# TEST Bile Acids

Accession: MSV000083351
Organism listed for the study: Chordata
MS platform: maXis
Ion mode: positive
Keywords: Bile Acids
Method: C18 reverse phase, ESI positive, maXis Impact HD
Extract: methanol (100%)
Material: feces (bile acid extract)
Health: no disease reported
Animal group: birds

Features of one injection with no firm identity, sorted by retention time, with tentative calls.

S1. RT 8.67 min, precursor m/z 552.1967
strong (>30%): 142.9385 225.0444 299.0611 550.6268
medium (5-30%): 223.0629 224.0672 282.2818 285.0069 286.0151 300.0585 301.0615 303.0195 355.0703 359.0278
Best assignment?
Likely siloxane background ion. Estimated probability 0.95.

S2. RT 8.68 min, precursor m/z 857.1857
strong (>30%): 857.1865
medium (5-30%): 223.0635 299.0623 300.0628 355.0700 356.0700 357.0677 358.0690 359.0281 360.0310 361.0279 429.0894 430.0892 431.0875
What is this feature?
Likely siloxane background ion. Estimated probability 0.95.

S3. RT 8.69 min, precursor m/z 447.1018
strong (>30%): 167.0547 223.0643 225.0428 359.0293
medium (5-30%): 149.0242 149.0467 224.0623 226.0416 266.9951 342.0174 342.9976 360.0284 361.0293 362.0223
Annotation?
Likely siloxane background ion. Estimated probability 0.95.

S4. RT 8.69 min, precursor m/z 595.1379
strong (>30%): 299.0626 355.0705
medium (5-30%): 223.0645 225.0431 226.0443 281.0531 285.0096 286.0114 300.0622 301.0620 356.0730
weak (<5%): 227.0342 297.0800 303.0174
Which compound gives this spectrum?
Likely siloxane background ion. Estimated probability 0.95.

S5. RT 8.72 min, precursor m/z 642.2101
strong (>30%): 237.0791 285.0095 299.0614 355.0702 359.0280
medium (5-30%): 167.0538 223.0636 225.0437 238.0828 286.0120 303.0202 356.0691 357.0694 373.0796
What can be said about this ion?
Likely siloxane background ion. Estimated probability 0.95.

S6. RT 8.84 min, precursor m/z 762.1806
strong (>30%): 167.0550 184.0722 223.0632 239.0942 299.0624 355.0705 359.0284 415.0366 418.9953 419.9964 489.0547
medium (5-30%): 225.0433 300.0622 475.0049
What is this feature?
Likely siloxane background ion. Estimated probability 0.95.

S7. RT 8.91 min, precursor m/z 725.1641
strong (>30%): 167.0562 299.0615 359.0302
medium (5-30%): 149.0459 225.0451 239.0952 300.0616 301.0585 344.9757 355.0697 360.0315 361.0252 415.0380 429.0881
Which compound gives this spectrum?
Likely siloxane background ion. Estimated probability 0.95.

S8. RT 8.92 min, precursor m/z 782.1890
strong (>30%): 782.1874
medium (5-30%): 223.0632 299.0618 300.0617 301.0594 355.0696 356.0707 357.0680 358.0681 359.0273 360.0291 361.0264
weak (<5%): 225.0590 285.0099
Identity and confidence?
No confident match or formula.

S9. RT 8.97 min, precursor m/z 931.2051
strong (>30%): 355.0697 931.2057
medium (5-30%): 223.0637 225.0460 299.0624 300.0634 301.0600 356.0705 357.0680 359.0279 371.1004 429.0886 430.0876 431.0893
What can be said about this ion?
Likely siloxane background ion. Estimated probability 0.95.

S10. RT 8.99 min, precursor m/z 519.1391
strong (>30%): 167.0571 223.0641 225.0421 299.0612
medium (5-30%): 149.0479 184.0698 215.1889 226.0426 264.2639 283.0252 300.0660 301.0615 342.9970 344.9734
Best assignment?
Likely siloxane background ion. Estimated probability 0.95.

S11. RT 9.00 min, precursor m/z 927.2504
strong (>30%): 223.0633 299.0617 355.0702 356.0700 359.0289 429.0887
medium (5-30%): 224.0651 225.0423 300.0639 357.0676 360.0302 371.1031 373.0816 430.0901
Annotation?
Likely siloxane background ion. Estimated probability 0.95.

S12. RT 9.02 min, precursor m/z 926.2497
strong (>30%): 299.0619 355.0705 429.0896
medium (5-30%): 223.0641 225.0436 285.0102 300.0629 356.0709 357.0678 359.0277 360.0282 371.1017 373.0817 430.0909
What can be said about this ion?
Likely siloxane background ion. Estimated probability 0.95.

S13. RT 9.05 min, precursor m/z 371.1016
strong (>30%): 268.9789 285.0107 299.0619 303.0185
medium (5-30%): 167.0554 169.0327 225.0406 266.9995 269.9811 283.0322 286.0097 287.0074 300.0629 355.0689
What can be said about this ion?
Likely siloxane background ion. Estimated probability 0.95.

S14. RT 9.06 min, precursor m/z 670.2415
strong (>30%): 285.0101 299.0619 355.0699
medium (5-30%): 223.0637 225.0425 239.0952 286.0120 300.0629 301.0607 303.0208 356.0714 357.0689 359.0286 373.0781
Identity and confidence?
Likely siloxane background ion. Estimated probability 0.95.

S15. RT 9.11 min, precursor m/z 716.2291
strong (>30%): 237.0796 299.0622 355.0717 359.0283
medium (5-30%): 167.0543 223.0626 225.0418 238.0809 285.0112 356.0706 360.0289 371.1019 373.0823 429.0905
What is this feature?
Likely siloxane background ion. Estimated probability 0.95.

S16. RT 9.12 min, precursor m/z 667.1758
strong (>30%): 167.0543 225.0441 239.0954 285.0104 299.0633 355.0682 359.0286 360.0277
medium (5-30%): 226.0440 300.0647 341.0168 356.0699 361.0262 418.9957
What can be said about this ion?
Likely siloxane background ion. Estimated probability 0.95.

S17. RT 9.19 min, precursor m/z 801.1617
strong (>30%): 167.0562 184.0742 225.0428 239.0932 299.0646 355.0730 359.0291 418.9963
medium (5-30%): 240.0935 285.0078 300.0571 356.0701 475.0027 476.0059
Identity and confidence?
Low-mass fragments fit 167.0562 C6H7N4O2+.

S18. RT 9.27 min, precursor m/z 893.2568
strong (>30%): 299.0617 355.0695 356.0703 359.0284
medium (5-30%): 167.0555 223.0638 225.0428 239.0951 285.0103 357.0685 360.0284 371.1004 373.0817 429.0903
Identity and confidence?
Likely siloxane background ion. Estimated probability 0.95.

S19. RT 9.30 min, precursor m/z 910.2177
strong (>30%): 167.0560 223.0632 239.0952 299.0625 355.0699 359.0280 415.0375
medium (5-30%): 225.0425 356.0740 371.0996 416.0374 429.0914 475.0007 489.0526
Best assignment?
Likely siloxane background ion. Estimated probability 0.95.

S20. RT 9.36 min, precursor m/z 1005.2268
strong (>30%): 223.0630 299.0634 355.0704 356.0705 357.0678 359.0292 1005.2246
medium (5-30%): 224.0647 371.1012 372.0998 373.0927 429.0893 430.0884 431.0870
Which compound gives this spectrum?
Likely siloxane background ion. Estimated probability 0.95.

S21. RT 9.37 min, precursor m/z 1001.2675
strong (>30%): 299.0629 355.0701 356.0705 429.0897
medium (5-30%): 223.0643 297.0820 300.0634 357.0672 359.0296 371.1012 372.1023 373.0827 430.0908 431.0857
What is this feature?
Likely siloxane background ion. Estimated probability 0.95.

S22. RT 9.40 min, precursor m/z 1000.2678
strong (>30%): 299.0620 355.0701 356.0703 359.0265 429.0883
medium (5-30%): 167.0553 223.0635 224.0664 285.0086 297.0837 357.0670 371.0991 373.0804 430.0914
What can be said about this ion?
Likely siloxane background ion. Estimated probability 0.95.

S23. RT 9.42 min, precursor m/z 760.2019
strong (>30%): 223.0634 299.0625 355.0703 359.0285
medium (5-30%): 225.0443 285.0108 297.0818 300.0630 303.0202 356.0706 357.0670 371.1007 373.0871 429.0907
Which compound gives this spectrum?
Likely siloxane background ion. Estimated probability 0.95.

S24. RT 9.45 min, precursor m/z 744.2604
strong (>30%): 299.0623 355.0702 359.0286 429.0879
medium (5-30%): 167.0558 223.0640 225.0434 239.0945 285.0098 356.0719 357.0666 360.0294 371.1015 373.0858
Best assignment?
Likely siloxane background ion. Estimated probability 0.95.

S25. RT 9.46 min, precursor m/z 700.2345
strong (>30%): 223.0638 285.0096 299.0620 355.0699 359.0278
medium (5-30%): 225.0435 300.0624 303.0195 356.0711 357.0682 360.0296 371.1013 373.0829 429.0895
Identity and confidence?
Likely siloxane background ion. Estimated probability 0.95.

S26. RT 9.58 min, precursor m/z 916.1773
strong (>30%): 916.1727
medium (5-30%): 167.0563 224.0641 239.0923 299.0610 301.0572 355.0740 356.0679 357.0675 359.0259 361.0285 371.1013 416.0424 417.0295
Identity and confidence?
Low-mass fragments fit 167.0563 C6H7N4O2+.

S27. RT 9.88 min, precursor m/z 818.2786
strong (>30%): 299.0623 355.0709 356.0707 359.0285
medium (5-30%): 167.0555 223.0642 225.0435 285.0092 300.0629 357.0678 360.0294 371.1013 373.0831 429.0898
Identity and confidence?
Likely siloxane background ion. Estimated probability 0.95.

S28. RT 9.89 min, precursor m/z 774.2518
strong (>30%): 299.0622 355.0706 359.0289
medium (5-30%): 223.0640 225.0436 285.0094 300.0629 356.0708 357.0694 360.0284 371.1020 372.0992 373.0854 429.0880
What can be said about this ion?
Likely siloxane background ion. Estimated probability 0.95.

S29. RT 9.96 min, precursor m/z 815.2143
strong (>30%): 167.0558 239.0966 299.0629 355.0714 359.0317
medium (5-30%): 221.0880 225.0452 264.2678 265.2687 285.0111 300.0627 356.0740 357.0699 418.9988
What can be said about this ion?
Likely siloxane background ion. Estimated probability 0.95.
